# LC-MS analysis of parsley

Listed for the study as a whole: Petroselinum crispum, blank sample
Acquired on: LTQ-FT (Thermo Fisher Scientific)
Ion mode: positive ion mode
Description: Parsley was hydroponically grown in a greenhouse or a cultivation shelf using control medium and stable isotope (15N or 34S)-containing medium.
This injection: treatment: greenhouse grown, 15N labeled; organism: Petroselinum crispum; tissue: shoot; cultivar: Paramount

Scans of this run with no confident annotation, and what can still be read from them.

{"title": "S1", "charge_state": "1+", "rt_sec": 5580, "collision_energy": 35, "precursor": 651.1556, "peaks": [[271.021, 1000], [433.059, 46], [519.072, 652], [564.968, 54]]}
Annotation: Tentative formulas, best first: C21H37N2O17P2+ (score 0.30, explains 84%).

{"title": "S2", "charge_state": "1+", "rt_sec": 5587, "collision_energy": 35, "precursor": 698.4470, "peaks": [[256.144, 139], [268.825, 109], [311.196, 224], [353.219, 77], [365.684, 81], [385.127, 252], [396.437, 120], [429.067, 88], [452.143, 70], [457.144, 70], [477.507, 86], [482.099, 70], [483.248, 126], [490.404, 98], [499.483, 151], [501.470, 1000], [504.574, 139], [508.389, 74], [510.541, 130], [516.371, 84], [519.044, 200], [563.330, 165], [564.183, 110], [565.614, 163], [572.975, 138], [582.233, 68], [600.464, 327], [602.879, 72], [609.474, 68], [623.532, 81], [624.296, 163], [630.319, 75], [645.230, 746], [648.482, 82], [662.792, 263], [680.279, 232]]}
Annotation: Tentative composition C37H64NO11+. This scan alone may not settle the call. Much of the strong signal is not assigned to this ion.

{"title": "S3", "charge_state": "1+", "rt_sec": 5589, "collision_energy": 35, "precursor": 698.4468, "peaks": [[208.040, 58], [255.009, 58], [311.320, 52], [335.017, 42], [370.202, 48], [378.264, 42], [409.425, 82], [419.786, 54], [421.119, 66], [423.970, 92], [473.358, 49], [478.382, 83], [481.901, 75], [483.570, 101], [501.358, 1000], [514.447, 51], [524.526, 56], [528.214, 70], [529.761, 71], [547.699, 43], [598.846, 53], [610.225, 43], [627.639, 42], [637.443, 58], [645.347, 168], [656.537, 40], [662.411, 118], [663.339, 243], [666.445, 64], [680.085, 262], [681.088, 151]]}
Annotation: Tentative composition C37H64NO11+. Much of the strong signal is not assigned to this ion.

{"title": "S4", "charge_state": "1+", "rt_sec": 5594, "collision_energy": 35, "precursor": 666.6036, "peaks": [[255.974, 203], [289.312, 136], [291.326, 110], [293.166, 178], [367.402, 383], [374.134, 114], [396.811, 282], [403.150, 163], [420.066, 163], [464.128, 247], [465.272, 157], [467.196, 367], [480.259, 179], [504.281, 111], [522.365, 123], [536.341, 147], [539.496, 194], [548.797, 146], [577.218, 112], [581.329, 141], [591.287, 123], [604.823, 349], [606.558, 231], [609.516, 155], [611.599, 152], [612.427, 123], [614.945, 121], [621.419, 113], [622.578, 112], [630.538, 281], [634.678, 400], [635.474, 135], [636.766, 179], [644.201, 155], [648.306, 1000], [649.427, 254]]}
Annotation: Tentative composition C41H80NO5+. This scan alone may not settle the call. Much of the strong signal is not assigned to this ion.

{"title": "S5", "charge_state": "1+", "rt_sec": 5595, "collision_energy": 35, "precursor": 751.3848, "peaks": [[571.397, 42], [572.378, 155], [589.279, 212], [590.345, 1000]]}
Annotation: Tentative formulas, best first: C34H59N2O16+ (score 0.22, explains 91%).

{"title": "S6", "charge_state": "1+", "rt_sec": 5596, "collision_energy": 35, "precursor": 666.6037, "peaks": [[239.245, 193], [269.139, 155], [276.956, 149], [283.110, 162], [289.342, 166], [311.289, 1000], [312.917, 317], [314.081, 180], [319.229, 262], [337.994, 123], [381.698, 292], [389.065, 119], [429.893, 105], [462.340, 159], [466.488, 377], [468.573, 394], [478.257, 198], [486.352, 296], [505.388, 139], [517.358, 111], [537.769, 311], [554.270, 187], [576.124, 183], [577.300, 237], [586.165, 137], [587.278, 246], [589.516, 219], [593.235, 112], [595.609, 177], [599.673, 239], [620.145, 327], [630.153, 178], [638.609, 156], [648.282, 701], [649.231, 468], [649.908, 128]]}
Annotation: Tentative composition C41H80NO5+. This scan alone may not settle the call. Much of the strong signal is not assigned to this ion.

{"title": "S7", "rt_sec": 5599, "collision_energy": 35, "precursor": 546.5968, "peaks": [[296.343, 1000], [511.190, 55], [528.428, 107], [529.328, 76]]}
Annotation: Tentative formulas, best first: C38H76N+ (score 0.15, explains 26%).

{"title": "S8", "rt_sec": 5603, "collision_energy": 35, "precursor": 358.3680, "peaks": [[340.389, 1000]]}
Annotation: Tentative composition C22H48NO2+. Much of the strong signal is not assigned to this ion.

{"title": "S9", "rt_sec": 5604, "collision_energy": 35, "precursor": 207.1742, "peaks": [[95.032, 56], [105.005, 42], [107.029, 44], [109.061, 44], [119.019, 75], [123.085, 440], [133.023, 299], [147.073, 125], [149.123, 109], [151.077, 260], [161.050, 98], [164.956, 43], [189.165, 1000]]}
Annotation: Tentative composition C14H23O+. The call may need more than this one scan. Much of the strong signal is not assigned to this ion. The spectrum may be mixed.

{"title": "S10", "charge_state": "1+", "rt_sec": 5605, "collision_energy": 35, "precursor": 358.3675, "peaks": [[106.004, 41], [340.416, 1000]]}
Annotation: Tentative composition C22H48NO2+. Much of the strong signal is not assigned to this ion.

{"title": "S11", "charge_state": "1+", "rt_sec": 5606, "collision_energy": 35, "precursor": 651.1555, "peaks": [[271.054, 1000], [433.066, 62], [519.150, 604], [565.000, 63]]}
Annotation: Tentative composition C27H32NaO17+. This scan alone may not settle the call. Confidence 0.72.

{"title": "S12", "charge_state": "1+", "rt_sec": 5609, "collision_energy": 35, "precursor": 651.1552, "peaks": [[271.061, 1000, "C15H11O5+"], [433.093, 52, "C24H17O8+"], [519.106, 536], [565.120, 46, "C25H25O15+ loss of C2H7NaO2"]]}
Annotation: Tentative composition C27H32NaO17+. This scan alone may not settle the call. Confidence 0.72.

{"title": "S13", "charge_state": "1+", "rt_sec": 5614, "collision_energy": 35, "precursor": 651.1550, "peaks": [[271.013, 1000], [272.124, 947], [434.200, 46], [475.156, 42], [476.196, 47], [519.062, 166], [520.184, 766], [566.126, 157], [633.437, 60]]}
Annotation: Tentative composition C27H32NaO17+. This scan alone may not settle the call.

{"title": "S14", "charge_state": "1+", "rt_sec": 5617, "collision_energy": 35, "precursor": 651.1558, "peaks": [[271.039, 966], [272.084, 978, "C19H12O2+•"], [433.459, 55], [434.180, 69], [501.975, 68], [519.121, 198], [520.236, 1000], [566.199, 78], [591.201, 44], [633.463, 112]]}
Annotation: Tentative composition C27H32NaO17+. This scan alone may not settle the call. Confidence 0.72.

{"title": "S15", "charge_state": "1+", "rt_sec": 5618, "collision_energy": 35, "precursor": 651.1559, "peaks": [[271.081, 981, "C12H15O7+"], [272.046, 1000], [434.053, 73], [519.107, 313], [520.172, 887], [566.098, 153], [633.553, 109]]}
Annotation: Tentative composition C27H32NaO17+. This scan alone may not settle the call. Confidence 0.72.

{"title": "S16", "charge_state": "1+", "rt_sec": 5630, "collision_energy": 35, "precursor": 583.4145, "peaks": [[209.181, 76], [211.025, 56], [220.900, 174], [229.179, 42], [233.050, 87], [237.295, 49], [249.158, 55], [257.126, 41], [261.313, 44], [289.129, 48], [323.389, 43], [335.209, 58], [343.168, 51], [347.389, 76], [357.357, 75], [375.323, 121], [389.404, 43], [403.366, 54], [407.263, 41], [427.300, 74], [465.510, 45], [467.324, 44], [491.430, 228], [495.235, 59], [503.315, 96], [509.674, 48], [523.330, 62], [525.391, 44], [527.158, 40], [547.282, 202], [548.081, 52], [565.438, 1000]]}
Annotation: Tentative composition C40H55O3+. This ion alone may not settle the call. Much of the strong signal is not assigned to this ion.
